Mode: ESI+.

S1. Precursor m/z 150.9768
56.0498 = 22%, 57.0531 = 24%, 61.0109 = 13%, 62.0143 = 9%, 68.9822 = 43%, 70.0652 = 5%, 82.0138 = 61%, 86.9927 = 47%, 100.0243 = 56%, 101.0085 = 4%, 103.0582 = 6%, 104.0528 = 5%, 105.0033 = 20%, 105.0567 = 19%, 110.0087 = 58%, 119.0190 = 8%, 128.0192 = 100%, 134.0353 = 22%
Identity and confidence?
Unknown. Elutes at 0.3 min.

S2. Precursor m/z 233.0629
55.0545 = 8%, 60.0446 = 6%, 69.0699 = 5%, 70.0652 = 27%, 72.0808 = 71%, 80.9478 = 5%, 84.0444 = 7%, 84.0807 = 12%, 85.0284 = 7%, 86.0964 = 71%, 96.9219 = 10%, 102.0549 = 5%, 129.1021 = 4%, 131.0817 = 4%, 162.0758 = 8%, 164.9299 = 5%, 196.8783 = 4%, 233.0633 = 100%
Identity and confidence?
Small ions: 102.0549 C4H8NO2+, 84.0444 C4H6NO+, 70.0652 C4H8N+, 69.0699 C5H9+, 60.0446 C2H6NO+, 55.0545 C4H7+. Elutes at 0.4 min.

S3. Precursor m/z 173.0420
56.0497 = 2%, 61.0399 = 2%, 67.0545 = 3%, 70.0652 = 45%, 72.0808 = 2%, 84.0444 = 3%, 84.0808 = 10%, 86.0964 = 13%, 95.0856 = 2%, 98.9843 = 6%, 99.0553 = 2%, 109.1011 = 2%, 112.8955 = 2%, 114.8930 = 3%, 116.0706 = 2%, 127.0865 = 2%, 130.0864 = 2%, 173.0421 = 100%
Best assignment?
No annotation. Elutes at 0.4 min.

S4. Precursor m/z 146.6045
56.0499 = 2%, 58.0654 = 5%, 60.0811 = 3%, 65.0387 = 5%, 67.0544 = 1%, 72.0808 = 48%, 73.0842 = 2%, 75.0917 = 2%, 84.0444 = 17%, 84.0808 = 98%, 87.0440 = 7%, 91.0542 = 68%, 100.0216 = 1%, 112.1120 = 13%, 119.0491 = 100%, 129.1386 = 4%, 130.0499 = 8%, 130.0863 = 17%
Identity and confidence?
Unknown. Elutes at 0.5 min.

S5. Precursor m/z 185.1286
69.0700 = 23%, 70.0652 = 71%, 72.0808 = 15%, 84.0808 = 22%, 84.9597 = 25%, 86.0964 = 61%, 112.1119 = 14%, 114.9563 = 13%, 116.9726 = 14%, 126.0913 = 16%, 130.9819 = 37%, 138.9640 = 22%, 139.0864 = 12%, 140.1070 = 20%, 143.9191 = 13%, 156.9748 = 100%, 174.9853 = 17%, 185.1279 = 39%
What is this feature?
Ion formula probably C9H17N2O2+. (p = 0.85). Elutes at 0.6 min.
Possible structures for C9H16N2O2 [M+H]+ (probability): 3-methyl-6-(2-methylpropyl)piperazine-2,5-dione, CC(C)CC1NC(=O)C(C)NC1=O, p=10% | 3-[(2S)-Butan-2-yl]-6-methylpiperazine-2,5-dione, CCC(C)C1NC(=O)C(C)NC1=O, p=8% | something else, p=82%
Peaks: 185.1279 = precursor | 140.1070 = C8H14NO+ (loss of CH3NO) | 139.0864 = C7H11N2O+ (loss of C2H6O) | 126.0913 = C7H12NO+ (loss of C2H5NO) | 112.1119 = C7H14N+ (loss of C2H3NO2) | 86.0964 = C5H12N+ (loss of C4H5NO2) | 84.0808 = C5H10N+ | 72.0808 = C4H10N+ | 70.0652 = C4H8N+ | 69.0700 = C5H9+

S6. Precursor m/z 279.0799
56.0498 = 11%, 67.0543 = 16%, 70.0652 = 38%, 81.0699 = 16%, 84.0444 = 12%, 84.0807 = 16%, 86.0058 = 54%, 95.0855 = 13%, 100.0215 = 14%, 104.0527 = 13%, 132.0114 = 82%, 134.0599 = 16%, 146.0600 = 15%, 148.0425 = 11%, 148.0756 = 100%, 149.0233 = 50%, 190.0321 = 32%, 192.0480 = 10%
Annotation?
[M+H]+ of C13H14N2O3S, probably O=C(O)C1CSC(Cc2c[nH]c3ccc(O)cc23)N1. Likely class: Carboxylic acids and derivatives. (p = 0.71). Elutes at 0.7 min.
Possible structures for C13H14N2O3S [M+H]+ (probability): O=C(O)C1CSC(Cc2c[nH]c3ccc(O)cc23)N1, p=71% | something else, p=29%
Peaks: 192.0480 = C10H10NOS+ (loss of C3H5NO2) | 190.0321 = C10H8NOS+ (loss of C3H7NO2) | 149.0233 = C8H5O3+ | 148.0756 = C9H10NO+ (*Cc1c[nH]c2ccc(O)cc12) | 148.0425 = C5H10NO2S+ (*CC1NC(C(=O)O)CS1) | 146.0600 = C9H8NO+ (*Cc1c[nH]c2ccc(O)cc12) | 134.0599 = C8H8NO+ (*c1c[nH]c2ccc(O)cc12) | 132.0114 = C4H6NO2S+ (*C1NC(C(=O)O)CS1) | 104.0527 = C4H10NS+ | 100.0215 = C4H6NS+ | 95.0855 = C7H11+ | 86.0058 = C3H4NS+ | 84.0807 = C5H10N+ | 84.0444 = C4H6NO+ | 81.0699 = C6H9+ | 70.0652 = C4H8N+ | 67.0543 = C5H7+ | 56.0498 = C3H6N+

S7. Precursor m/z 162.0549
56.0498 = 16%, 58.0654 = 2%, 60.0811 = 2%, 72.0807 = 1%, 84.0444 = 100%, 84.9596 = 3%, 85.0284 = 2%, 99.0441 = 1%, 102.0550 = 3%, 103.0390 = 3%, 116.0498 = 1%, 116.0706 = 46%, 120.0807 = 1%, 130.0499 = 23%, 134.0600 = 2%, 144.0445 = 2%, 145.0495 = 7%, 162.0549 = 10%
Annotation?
The ion is C9H8NO2+. Elutes at 0.8 min.

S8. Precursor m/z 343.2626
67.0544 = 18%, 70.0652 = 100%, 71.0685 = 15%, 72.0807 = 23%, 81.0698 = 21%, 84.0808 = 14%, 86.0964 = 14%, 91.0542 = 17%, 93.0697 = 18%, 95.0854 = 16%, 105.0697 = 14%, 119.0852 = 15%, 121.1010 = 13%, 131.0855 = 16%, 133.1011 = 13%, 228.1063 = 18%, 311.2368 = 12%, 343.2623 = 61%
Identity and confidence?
Precursor loses CH4O to 311.2368. Small ions: 133.1011 C10H13+, 131.0855 C10H11+, 121.1010 C9H13+, 119.0852 C9H11+, 105.0697 C8H9+, 95.0854 C7H11+, 93.0697 C7H9+, 91.0542 C7H7+, 86.0964 C5H12N+, 84.0808 C5H10N+, 81.0698 C6H9+, 72.0807 C4H10N+, 70.0652 C4H8N+, 67.0544 C5H7+. Elutes at 1.1 min.

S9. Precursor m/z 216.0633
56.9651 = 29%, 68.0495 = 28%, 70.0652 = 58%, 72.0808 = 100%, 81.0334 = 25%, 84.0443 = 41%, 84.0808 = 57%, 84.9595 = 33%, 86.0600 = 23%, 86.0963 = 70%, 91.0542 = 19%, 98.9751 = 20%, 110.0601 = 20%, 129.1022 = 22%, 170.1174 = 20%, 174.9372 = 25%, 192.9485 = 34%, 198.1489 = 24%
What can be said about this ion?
Candidate ion formulas, none certain: C5H15NO6P+ (56% of fragment height). Small ions: 110.0601 C6H8NO+, 91.0542 C7H7+, 86.0600 C4H8NO+, 84.0443 C4H6NO+, 81.0334 C5H5O+, 72.0808 C4H10N+, 70.0652 C4H8N+, 68.0495 C4H6N+. Elutes at 1.2 min.

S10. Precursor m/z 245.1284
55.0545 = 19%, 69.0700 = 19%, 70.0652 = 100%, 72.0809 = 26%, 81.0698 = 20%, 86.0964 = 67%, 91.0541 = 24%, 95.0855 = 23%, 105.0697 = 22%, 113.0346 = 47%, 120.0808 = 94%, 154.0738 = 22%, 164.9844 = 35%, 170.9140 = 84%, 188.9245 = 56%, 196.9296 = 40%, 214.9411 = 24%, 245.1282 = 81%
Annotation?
Likely cyclo(L-Phe-D-Pro), O=C1NC(Cc2ccccc2)C(=O)N2CCCC12 or a close isomer (C14H16N2O2, [M+H]+). (p = 0.81). Elutes at 1.5 min.
Possible structures for C14H16N2O2 [M+H]+ (probability): cyclo(L-Phe-D-Pro), O=C1NC(Cc2ccccc2)C(=O)N2CCCC12, p=81% | something else, p=19%
Peaks: 245.1282 = precursor | 154.0738 = C7H10N2O2+• | 120.0808 = C8H10N+ | 113.0346 = C4H5N2O2+ | 105.0697 = C8H9+ | 95.0855 = C7H11+ | 91.0541 = C7H7+ | 86.0964 = C5H12N+ | 81.0698 = C6H9+ | 72.0809 = C4H10N+ | 70.0652 = C4H8N+ | 69.0700 = C5H9+ | 55.0545 = C4H7+

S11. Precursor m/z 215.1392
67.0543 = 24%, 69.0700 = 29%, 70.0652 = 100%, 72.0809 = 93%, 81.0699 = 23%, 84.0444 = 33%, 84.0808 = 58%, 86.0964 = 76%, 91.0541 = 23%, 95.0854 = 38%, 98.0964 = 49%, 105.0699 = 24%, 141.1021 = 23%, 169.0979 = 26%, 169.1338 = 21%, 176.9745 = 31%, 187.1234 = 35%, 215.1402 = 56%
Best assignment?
Ion C10H19N2O3+, likely [M+H]+ of C10H18N2O3; structure open. (p = 0.86). Elutes at 1.6 min.
Peaks: 215.1402 = precursor | 169.1338 = C9H17N2O+ (loss of CH2O2) | 169.0979 = C8H13N2O2+ (loss of C2H6O) | 141.1021 = C7H13N2O+ (loss of C3H6O2) | 105.0699 = C8H9+ | 98.0964 = C6H12N+ | 95.0854 = C7H11+ | 91.0541 = C7H7+ | 86.0964 = C5H12N+ | 84.0808 = C5H10N+ | 84.0444 = C4H6NO+ | 81.0699 = C6H9+ | 72.0809 = C4H10N+ | 70.0652 = C4H8N+ | 69.0700 = C5H9+ | 67.0543 = C5H7+

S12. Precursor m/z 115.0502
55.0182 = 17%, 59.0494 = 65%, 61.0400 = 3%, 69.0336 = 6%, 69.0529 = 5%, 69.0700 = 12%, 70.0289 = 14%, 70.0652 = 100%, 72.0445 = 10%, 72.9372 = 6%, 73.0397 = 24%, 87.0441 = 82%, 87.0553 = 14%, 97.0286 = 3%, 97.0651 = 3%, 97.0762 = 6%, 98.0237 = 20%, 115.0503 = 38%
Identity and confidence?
Ion C4H7N2O2+, likely [M+H]+ of C4H6N2O2; structure open. Elutes at 1.9 min.

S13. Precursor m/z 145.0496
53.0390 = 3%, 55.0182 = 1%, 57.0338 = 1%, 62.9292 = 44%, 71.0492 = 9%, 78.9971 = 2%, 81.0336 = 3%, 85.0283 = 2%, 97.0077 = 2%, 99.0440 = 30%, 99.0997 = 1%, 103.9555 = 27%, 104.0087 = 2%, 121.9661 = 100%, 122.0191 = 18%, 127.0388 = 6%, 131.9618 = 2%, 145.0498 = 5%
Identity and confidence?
The ion is C6H9O4+. Much of the strong signal is not assigned to this ion. Elutes at 2.1 min.

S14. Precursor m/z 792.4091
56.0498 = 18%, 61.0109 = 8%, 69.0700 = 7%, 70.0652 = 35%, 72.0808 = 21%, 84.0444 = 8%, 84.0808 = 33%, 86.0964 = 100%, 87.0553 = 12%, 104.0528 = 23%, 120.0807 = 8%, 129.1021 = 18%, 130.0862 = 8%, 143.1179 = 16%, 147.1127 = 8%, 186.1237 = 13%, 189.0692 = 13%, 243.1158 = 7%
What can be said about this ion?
Ion formula probably C33H62N9O9S2+. (p = 0.71). Elutes at 2.4 min.
Peaks: 186.1237 = C8H16N3O2+ | 147.1127 = C6H15N2O2+ | 143.1179 = C7H15N2O+ | 130.0862 = C6H12NO2+ | 129.1021 = C6H13N2O+ | 120.0807 = C8H10N+ | 104.0528 = C4H10NS+ | 87.0553 = C3H7N2O+ | 86.0964 = C5H12N+ | 84.0808 = C5H10N+ | 84.0444 = C4H6NO+ | 72.0808 = C4H10N+ | 70.0652 = C4H8N+ | 69.0700 = C5H9+ | 61.0109 = C2H5S+ | 56.0498 = C3H6N+

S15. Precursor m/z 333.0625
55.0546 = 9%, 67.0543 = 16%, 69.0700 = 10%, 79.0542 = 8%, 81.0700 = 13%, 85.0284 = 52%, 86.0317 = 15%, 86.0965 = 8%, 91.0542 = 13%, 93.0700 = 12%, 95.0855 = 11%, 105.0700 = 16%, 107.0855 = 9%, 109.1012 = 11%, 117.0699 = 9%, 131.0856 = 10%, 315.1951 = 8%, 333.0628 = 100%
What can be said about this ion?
Tentatively Sulfadimethoxine, COc1cc(NS(=O)(=O)c2ccc(N)cc2)nc(OC)n1 (C12H14N4O4S, [M+Na]+). This ion alone may not settle the call. (p = 0.62). Elutes at 2.5 min.
Peaks: 333.0628 = precursor | 131.0856 = C10H11+ | 117.0699 = C9H9+ | 109.1012 = C8H13+ | 107.0855 = C8H11+ | 105.0700 = C8H9+ | 95.0855 = C7H11+ | 93.0700 = C7H9+ | 91.0542 = C7H7+ | 85.0284 = C4H5O2+ | 81.0700 = C6H9+ | 79.0542 = C6H7+ | 69.0700 = C5H9+ | 67.0543 = C5H7+ | 55.0546 = C4H7+

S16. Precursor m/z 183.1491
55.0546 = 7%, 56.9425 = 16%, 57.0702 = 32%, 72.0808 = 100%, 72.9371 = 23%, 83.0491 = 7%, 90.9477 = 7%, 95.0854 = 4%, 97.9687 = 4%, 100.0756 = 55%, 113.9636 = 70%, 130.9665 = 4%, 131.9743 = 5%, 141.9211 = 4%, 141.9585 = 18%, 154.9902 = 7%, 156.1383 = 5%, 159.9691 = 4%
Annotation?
Ion formula probably C10H19N2O+. May be an in-source fragment. (p = 0.69). Elutes at 2.8 min.
Peaks: 156.1383 = C9H18NO+ (loss of HCN) | 100.0756 = C5H10NO+ (loss of C5H9N) | 95.0854 = C7H11+ (loss of C3H8N2O) | 83.0491 = C5H7O+ | 72.0808 = C4H10N+ | 57.0702 = C4H9+ | 55.0546 = C4H7+

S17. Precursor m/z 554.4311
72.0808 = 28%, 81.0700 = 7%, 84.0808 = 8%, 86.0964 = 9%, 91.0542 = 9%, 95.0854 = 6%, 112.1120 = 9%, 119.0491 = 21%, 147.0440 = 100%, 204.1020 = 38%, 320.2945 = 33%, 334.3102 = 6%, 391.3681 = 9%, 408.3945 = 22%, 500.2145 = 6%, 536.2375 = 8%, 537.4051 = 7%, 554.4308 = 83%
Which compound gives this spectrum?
Candidate ion formulas, none certain: C34H56N3O3+ (90% of fragment height). Under C34H56N3O3+: main product ions: 537.4051 C34H53N2O3+, 408.3945 C25H50N3O+, 391.3681 C25H47N2O+, 334.3102 C22H40NO+, 320.2945 C21H38NO+, 204.1020 C12H14NO2+, 147.0440 C9H7O2+, 119.0491 C8H7O+, 112.1120 C7H14N+, 95.0854 C7H11+, 91.0542 C7H7+, 86.0964 C5H12N+, 84.0808 C5H10N+, 81.0700 C6H9+, 72.0808 C4H10N+. Elutes at 2.8 min.

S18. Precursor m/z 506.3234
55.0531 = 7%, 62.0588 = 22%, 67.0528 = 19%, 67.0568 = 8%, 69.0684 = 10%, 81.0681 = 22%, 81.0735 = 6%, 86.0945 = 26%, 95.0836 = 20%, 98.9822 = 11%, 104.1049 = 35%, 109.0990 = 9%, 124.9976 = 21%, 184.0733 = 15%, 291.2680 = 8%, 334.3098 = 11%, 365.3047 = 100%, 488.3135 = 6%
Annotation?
The ion is C25H49NO7P+. A better scan would help confirm this. Elutes at 3.0 min.

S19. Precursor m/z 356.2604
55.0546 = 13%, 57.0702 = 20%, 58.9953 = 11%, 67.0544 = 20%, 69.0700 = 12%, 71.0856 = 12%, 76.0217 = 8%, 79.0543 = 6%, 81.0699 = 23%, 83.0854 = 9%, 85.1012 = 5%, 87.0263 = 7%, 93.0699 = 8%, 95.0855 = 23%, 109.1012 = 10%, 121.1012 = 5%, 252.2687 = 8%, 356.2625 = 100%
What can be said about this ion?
Ion formula probably C20H38NO2S+. (p = 0.67). Elutes at 3.1 min.
Possible structures for C20H37NO2S [M+H]+ (probability): CCCCCCCCC=CCCCCCCC1NC(C(=O)O)CS1 (in silico), p=20% | something else, p=80%
Peaks: 356.2625 = precursor | 252.2687 = C17H34N+ | 121.1012 = C9H13+ | 109.1012 = C8H13+ | 95.0855 = C7H11+ | 93.0699 = C7H9+ | 87.0263 = C4H7S+ | 85.1012 = C6H13+ | 83.0854 = C6H11+ | 81.0699 = C6H9+ | 79.0543 = C6H7+ | 76.0217 = C2H6NS+ | 71.0856 = C5H11+ | 69.0700 = C5H9+ | 67.0544 = C5H7+ | 58.9953 = C2H3S+ | 57.0702 = C4H9+ | 55.0546 = C4H7+

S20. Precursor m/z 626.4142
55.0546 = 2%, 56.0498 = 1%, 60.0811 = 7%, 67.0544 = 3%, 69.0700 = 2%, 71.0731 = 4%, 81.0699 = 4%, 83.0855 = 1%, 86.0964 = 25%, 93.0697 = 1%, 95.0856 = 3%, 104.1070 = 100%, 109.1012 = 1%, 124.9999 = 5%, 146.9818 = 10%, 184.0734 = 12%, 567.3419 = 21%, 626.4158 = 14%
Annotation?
A weak lead: LPC 24:2, C32H62NO7P, [M+Na]+. (p = 0.54). Elutes at 3.3 min.
Peaks: 626.4158 = precursor | 567.3419 = C29H53NaO7P+ (loss of C3H9N) | 146.9818 = C2H5NaO4P+ | 104.1070 = C5H14NO+ | 86.0964 = C5H12N+ | 81.0699 = C6H9+ | 60.0811 = C3H10N+

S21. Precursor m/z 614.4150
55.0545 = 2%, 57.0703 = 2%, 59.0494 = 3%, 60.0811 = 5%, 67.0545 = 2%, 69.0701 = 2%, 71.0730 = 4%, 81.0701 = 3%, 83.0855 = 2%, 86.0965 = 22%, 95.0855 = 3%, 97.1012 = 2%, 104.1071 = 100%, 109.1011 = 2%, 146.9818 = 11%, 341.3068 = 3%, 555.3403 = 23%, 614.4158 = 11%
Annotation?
A weak lead: LPC 23:1, C31H62NO7P, [M+Na]+. (p = 0.52). Elutes at 3.3 min.
Peaks: 614.4158 = precursor | 555.3403 = C28H53NaO7P+ (loss of C3H9N) | 146.9818 = C2H5NaO4P+ | 104.1071 = C5H14NO+ | 86.0965 = C5H12N+ | 60.0811 = C3H10N+

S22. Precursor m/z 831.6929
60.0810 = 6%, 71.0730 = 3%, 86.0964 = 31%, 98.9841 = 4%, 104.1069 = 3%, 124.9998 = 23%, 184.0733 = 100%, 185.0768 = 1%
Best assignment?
Ion formula probably C47H96N2O7P+. This ion alone may not settle the call. (p = 0.90). Elutes at 3.5 min.
Peaks: 184.0733 = C5H15NO4P+ | 124.9998 = C2H6O4P+ | 86.0964 = C5H12N+ | 60.0810 = C3H10N+

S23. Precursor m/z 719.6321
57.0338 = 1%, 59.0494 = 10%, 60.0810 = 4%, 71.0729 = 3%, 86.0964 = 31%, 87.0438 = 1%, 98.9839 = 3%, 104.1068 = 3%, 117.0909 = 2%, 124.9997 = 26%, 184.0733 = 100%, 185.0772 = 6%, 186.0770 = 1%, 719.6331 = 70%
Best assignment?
Small ions: 86.0964 C5H12N+, 59.0494 C3H7O+. Elutes at 3.5 min.

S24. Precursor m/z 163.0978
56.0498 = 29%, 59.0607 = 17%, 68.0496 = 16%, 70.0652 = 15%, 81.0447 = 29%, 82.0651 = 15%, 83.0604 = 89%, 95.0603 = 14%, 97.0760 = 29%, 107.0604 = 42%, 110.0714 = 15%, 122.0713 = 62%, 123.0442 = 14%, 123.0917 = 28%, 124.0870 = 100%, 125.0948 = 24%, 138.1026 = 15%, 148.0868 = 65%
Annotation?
Ion formula probably C8H11N4+. (p = 0.90). Elutes at 3.8 min.
Peaks: 124.0870 = C6H10N3+ (loss of C2HN) | 123.0917 = C7H11N2+ (loss of CN2) | 122.0713 = C6H8N3+ (loss of C2H3N) | 110.0714 = C5H8N3+ (loss of C3H3N) | 107.0604 = C6H7N2+ (loss of C2H4N2) | 97.0760 = C5H9N2+ (loss of C3H2N2) | 95.0603 = C5H7N2+ (loss of C3H4N2) | 83.0604 = C4H7N2+ (loss of C4H4N2) | 82.0651 = C5H8N+ (loss of C3H3N3) | 81.0447 = C4H5N2+ (loss of C4H6N2) | 70.0652 = C4H8N+ (loss of C4H3N3) | 68.0496 = C4H6N+ (loss of C4H5N3) | 59.0607 = C2H7N2+ | 56.0498 = C3H6N+

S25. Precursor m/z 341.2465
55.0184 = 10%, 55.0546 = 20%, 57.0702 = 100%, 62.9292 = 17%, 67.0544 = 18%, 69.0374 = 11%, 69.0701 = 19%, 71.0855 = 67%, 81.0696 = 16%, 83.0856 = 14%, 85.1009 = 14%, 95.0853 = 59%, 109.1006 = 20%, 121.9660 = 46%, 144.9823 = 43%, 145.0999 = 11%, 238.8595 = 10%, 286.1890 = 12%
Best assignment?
Ion formula probably C23H33O2+. (p = 0.72). Elutes at 4.3 min.
Peaks: 109.1006 = C8H13+ | 95.0853 = C7H11+ | 85.1009 = C6H13+ | 83.0856 = C6H11+ | 81.0696 = C6H9+ | 71.0855 = C5H11+ | 69.0701 = C5H9+ | 67.0544 = C5H7+ | 57.0702 = C4H9+ | 55.0546 = C4H7+ | 55.0184 = C3H3O+

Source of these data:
Organism: Mus musculus
Mass spectrometer: Q Exactive
Preparation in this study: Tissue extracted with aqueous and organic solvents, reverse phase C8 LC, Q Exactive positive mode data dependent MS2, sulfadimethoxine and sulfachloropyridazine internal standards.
Treatment: uninfected control
Health: healthy
Material: small intestine tissue
Setting: ileum
Distance from anus: 15 cm
Method: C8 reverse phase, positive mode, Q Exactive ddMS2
Time: 12 days post infection
Data set: Mice GIMap Small-Intestine Positive
